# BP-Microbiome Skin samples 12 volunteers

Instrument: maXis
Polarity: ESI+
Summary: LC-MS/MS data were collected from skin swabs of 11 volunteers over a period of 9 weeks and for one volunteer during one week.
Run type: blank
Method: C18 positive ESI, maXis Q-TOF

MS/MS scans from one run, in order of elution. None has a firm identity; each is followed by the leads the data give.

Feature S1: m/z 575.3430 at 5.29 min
strong (>30%): 97.0990 171.1014 [C9H15O3+] 227.1266 [C12H19O4+] 228.1380 245.1372 [C12H21O5+] 369.2289 [C20H33O6+] 387.2346 [C20H35O7+] 388.2310 415.2319 [C21H35O8+] 539.3219 [C29H47O9+] 557.3356 [C29H49O10+] 558.3358 559.3260 575.3396 [precursor]
Result: C29H51O11+; most likely C29H50O11 as [M+H]+. No structure assigned. Class: Glycerolipids. This scan alone may not settle the call. Confidence 0.89.

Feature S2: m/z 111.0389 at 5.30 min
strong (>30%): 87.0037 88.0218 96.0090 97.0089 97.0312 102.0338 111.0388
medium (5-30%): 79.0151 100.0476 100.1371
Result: Unassigned.

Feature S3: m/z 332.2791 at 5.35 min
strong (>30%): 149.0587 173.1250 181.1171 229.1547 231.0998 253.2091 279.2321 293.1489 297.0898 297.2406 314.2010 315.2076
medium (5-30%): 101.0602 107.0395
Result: Tentative composition C18H38NO4+. This scan alone may not settle the call. Much of the strong signal is not assigned to this ion.
